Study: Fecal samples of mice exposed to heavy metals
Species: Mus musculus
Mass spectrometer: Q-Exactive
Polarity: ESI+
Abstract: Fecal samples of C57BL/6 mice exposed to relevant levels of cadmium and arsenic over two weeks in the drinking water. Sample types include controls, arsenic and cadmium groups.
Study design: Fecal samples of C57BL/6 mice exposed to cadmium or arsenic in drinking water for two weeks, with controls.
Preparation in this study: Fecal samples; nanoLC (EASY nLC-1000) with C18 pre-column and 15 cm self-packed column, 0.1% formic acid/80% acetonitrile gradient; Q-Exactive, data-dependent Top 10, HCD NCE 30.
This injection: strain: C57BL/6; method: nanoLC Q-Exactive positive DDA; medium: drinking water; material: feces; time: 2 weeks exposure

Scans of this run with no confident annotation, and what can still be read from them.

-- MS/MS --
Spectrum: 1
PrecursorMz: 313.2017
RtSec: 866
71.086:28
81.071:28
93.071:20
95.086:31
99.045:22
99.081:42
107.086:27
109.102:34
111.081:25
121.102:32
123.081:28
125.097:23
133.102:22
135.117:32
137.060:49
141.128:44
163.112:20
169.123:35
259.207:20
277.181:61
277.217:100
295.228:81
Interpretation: Likely formula C17H28O5 ([M+H]+, ion C17H29O5+). Estimated probability 0.78.
Peak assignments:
- 71.086 = C5H11+
- 81.071 = C6H9+
- 93.071 = C7H9+
- 95.086 = C7H11+
- 99.045 = C5H7O2+
- 99.081 = C6H11O+
- 107.086 = C8H11+
- 109.102 = C8H13+
- 111.081 = C7H11O+
- 121.102 = C9H13+
- 123.081 = C8H11O+
- 125.097 = C8H13O+
- 133.102 = C10H13+
- 135.117 = C10H15+
- 137.060 = C8H9O2+
- 141.128 = C9H17O+
- 163.112 = C11H15O+
- 169.123 = C10H17O2+
- 277.181 = C17H25O3+ (2 H2O lost)

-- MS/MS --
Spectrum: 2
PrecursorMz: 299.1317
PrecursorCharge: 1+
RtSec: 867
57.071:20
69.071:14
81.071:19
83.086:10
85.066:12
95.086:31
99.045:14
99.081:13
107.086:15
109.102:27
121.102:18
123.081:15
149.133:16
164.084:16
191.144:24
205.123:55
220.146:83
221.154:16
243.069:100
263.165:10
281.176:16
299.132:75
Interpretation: Best ion formula, uncertain: C15H23O4S+. Estimated probability 0.76.
Peak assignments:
- 57.071 = C4H9+
- 69.071 = C5H9+
- 81.071 = C6H9+
- 83.086 = C6H11+
- 85.066 = C5H9O+
- 95.086 = C7H11+
- 99.045 = C5H7O2+
- 99.081 = C6H11O+
- 107.086 = C8H11+
- 109.102 = C8H13+
- 121.102 = C9H13+
- 123.081 = C8H11O+
- 149.133 = C11H17+
- 164.084 = C10H12O2+•
- 191.144 = C13H19O+
- 205.123 = C13H17O2+ (C2H6O2S lost)
- 220.146 = C14H20O2+•
- 221.154 = C14H21O2+ (CH2O2S lost)
- 243.069 = C11H15O4S+ (C4H8 lost)
- 299.132 = C15H23O4S+ (precursor)

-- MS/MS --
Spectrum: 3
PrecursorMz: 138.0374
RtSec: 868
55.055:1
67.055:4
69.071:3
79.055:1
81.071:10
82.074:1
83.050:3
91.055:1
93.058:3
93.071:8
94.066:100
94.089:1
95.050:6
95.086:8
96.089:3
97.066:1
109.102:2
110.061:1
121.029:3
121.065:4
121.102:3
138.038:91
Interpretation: Likely formula C7H7NS ([M+H]+, ion C7H8NS+). Estimated probability 0.88.
Chance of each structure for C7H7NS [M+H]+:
- N-phenylmethanethioamide, S=CNc1ccccc1 0.18
- 4-aminothiobenzaldehyde, Nc1ccc(C=S)cc1 0.12
- other 0.70
Peak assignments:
- 67.055 = C5H7+ (C2HNS lost)
- 94.066 = C6H8N+ (CS lost)
- 138.038 = C7H8NS+ (precursor)
